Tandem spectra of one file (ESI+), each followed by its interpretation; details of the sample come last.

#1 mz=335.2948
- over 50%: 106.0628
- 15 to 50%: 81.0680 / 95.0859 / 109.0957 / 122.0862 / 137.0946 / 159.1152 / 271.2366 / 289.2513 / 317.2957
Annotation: Losses from the precursor: C2H6O to 289.2513. Low-mass fragments fit 95.0859 C7H11+. No confident formula. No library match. It comes off at 12.0 min.

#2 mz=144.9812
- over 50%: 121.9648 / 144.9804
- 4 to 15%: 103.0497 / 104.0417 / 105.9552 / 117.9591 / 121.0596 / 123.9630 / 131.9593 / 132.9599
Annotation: Reads as inorganic or metal-containing ion. It comes off at 12.0 min.

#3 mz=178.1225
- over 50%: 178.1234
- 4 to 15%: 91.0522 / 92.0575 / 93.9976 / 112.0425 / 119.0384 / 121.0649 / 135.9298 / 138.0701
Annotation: Ion formula probably C11H16NO+. It comes off at 12.0 min.

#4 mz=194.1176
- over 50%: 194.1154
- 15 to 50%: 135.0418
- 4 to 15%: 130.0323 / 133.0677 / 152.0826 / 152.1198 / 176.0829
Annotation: The ion is C11H16NO2+. It comes off at 12.0 min.

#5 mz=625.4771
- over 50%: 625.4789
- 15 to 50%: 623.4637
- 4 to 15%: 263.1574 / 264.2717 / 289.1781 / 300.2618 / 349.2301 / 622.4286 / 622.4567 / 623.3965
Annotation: Ion formula probably C38H66NaO5+. This ion alone may not settle the call. It comes off at 12.1 min.

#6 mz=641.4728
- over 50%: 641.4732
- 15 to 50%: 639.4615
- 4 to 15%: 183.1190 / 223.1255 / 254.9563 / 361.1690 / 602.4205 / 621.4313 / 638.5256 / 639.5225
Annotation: No confident formula. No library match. It comes off at 12.1 min.

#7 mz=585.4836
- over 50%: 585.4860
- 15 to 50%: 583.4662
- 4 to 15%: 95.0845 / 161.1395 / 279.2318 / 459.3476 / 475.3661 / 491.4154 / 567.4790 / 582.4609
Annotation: Low-mass fragments fit 161.1395 C6H17N4O+, 95.0845 C7H11+. No confident formula. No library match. It comes off at 12.1 min.

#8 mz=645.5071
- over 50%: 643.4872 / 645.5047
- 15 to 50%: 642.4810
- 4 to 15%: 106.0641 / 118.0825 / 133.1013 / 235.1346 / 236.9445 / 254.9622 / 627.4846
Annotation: Ion formula probably C40H69O6+. A better scan would help confirm this. It comes off at 12.1 min.

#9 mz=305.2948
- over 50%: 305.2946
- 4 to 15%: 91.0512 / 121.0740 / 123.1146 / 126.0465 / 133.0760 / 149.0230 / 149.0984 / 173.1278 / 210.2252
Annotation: Ion formula probably C20H37N2+. A better scan would help confirm this. It comes off at 12.2 min.

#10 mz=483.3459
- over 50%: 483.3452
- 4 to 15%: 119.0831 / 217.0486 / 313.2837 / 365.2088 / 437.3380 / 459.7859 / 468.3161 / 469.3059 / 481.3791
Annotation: Ion formula probably C31H47O4+. A better scan would help confirm this. It comes off at 12.2 min.

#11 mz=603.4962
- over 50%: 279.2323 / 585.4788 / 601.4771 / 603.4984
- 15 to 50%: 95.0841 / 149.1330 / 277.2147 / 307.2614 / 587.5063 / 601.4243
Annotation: The ion is C38H67O5+. A better scan would help confirm this. It comes off at 12.2 min.

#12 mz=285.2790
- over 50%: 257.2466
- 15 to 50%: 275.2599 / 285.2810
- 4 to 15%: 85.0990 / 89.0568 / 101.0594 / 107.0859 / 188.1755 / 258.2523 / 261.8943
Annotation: Tentatively ethyl hexadecanoate, CCCCCCCCCCCCCCCC(=O)OCC or a related isomer (C18H36O2, [M+H]+). It comes off at 12.2 min.
Peaks:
101.0594 C5H9O2+
107.0859 C8H11+
257.2466 C16H33O2+
285.2810 C18H37O2+ precursor
Candidates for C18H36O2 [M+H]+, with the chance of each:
0.69 ethyl hexadecanoate, CCCCCCCCCCCCCCCC(=O)OCC
0.31 none of these

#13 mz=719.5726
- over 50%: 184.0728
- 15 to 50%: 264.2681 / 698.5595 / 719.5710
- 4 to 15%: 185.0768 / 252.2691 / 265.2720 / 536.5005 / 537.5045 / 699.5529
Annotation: A weak lead: SM 34:1;O3, C39H79N2O7P, [M+H]+. A better scan would help confirm this. It comes off at 12.3 min.
Peaks:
184.0728 C5H15NO4P+
264.2681 C18H34N+
536.5005 C34H66NO3+
719.5710 C39H80N2O7P+ precursor

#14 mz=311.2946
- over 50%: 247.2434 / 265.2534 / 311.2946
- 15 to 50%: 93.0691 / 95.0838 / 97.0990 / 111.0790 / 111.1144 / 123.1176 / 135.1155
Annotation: The ion is C20H39O2+. A better scan would help confirm this. It comes off at 12.3 min.

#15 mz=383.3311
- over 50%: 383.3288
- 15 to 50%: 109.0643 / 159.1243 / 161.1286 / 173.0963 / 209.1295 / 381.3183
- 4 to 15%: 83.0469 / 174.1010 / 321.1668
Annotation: Ion formula probably C27H43O+. It comes off at 12.4 min.

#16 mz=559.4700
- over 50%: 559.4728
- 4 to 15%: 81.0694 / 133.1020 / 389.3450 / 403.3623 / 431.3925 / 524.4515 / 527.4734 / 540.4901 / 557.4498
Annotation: Ion formula probably C36H63O4+. A better scan would help confirm this. It comes off at 12.4 min.

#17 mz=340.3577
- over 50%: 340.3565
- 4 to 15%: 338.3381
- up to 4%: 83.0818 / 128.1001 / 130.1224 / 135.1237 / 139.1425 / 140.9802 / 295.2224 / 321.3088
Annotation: Ion formula probably C22H46NO+. A better scan would help confirm this. It comes off at 12.4 min.

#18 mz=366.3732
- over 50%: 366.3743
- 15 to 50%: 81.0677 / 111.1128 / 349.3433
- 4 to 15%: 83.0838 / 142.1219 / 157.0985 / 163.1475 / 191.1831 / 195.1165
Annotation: Low-mass fragments fit 163.1475 C12H19+. No confident formula. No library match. It comes off at 12.4 min.

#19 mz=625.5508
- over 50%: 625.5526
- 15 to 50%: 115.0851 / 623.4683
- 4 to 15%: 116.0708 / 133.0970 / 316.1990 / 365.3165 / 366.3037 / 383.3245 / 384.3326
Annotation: The ion is C37H73N2O5+. It comes off at 12.4 min.

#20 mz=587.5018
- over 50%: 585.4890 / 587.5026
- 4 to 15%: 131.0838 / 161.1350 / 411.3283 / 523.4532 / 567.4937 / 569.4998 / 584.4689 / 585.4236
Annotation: Ion formula probably C38H67O4+. A better scan would help confirm this. It comes off at 12.5 min.

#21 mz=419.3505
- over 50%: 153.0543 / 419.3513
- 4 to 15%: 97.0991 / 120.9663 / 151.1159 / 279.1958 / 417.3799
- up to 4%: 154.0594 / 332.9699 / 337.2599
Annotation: Ion formula probably C27H47O3+. A better scan would help confirm this. It comes off at 12.5 min.
Peaks:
153.0543 C8H9O3+
279.1958 C17H27O3+
419.3513 C27H47O3+ precursor

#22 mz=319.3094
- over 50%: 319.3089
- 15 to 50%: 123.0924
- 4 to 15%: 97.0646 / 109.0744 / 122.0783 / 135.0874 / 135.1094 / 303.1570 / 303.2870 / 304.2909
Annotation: Ion formula probably C21H39N2+. A better scan would help confirm this. It comes off at 12.5 min.

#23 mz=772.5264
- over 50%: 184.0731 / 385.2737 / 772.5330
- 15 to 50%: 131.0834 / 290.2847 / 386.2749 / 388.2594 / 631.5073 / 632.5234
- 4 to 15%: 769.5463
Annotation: Losses from the precursor: C2H8NO4P to 631.5073. No confident formula. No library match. It comes off at 12.6 min.

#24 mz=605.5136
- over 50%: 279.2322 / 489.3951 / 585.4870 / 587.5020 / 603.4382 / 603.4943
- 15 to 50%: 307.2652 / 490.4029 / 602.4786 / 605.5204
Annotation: Ion formula probably C38H69O5+. It comes off at 12.6 min.

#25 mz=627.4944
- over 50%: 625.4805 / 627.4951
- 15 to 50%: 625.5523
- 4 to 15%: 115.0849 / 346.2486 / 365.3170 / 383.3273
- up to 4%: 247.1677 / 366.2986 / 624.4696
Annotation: Ion formula probably C38H68NaO5+. This ion alone may not settle the call. It comes off at 12.6 min.

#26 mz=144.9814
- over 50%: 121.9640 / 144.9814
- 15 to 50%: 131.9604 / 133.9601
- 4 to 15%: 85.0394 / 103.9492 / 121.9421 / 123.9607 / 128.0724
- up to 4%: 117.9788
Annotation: Reads as inorganic or metal-containing ion. It comes off at 12.6 min.

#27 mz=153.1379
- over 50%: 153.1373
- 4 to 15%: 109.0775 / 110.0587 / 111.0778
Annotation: Ion formula probably C9H17N2+. A better scan would help confirm this. It comes off at 12.6 min.

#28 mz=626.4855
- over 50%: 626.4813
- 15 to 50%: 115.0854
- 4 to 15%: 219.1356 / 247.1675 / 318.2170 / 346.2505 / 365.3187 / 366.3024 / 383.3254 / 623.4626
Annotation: Low-mass fragments fit 115.0854 C5H11N2O+. No confident formula. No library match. It comes off at 12.6 min.

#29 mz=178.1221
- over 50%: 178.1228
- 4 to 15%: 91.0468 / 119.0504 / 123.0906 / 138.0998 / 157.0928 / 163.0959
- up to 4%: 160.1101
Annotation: The ion is C11H16NO+. A better scan would help confirm this. It comes off at 12.6 min.

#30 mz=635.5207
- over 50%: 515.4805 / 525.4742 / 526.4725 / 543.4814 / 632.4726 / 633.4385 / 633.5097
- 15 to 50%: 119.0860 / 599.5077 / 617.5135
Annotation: The ion is C39H71O6+. A better scan would help confirm this. It comes off at 12.7 min.

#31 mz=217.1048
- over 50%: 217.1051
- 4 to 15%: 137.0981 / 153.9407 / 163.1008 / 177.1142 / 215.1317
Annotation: Reads as inorganic or metal-containing ion. A better scan would help confirm this. It comes off at 12.7 min.

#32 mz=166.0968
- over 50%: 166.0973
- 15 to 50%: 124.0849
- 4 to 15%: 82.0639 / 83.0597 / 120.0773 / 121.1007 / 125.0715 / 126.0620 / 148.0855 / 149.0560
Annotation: Ion formula probably C8H12N3O+. A better scan would help confirm this. It comes off at 12.8 min.

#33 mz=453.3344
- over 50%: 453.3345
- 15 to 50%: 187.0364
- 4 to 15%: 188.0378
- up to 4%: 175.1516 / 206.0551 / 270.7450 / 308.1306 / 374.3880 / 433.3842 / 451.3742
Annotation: Ion formula probably C30H45O3+. A better scan would help confirm this. It comes off at 12.9 min.

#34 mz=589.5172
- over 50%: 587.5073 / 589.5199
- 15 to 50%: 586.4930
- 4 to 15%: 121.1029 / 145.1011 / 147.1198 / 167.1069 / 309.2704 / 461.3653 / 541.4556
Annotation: Ion formula probably C38H69O4+. A better scan would help confirm this. It comes off at 13.0 min.

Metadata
Sample origin: Mus musculus
Instrument: maXis
Genotype: Iga knockout
Extract: ethanol-water (9:1)
Health: NASH, HCC, no IgA
Antibiotics: none
Treatment: high-fat diet
Time: 11 months
Strain: C57Bl/6
Method: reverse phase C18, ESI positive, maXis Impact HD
Material: feces
Dataset: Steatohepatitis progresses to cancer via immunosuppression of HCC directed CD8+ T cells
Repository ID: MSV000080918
